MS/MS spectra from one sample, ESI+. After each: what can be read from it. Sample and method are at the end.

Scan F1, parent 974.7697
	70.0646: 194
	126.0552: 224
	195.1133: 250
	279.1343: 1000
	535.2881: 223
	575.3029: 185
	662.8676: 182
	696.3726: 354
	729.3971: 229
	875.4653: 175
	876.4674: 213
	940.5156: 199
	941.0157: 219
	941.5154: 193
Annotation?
By mass alone: 126.0552 C6H8NO2+, 70.0646 C4H8N+. Retention 4.4 min.

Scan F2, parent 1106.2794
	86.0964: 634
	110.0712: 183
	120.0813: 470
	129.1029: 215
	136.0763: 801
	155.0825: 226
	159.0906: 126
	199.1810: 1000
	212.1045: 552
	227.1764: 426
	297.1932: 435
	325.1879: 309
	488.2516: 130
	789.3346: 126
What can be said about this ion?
By mass alone: 136.0763 C8H10NO+, 120.0813 C8H10N+, 110.0712 C5H8N3+, 86.0964 C5H12N+. Retention 4.8 min.

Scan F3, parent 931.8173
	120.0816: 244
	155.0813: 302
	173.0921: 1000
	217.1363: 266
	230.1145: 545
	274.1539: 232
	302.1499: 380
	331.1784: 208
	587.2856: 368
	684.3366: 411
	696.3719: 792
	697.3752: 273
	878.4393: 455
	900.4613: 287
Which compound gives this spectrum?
By mass alone: 173.0921 C7H13N2O3+, 120.0816 C8H10N+. Retention 4.4 min.

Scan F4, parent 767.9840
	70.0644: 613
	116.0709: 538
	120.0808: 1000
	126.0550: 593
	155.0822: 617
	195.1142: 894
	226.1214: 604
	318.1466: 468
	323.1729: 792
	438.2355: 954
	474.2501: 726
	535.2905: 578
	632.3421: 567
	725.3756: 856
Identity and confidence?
By mass alone: 120.0808 C8H10N+, 116.0709 C5H10NO2+, 70.0644 C4H8N+. Retention 4.5 min.

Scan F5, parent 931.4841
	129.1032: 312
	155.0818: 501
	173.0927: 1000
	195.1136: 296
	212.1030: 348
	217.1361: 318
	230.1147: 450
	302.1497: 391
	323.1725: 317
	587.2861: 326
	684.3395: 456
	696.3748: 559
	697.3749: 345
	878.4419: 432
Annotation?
No annotation. Retention 4.4 min.

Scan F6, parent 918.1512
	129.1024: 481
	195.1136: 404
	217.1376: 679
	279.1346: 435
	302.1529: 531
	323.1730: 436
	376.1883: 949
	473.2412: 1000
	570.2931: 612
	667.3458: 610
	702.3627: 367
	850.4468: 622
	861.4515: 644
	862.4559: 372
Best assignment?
No confident match or formula. Retention 4.5 min.

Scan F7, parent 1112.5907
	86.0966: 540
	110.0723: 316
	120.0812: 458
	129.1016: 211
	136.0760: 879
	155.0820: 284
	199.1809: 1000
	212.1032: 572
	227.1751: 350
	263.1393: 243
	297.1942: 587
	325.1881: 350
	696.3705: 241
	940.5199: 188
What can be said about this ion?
By mass alone: 136.0760 C8H10NO+, 120.0812 C8H10N+, 86.0966 C5H12N+. Retention 4.7 min.

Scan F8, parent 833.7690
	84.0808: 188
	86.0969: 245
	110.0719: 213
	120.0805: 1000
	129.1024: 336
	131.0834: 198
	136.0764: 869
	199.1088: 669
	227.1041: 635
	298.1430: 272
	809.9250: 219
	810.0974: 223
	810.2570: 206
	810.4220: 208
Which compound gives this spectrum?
By mass alone: 136.0764 C8H10NO+, 120.0805 C8H10N+, 86.0969 C5H12N+, 84.0808 C5H10N+. Retention 4.7 min.

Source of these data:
Organism: Homo sapiens
Instrument: maXis
Time: time point 6
Extract: methanol
Material: saliva
Project: SEED - Saliva Metabolomics
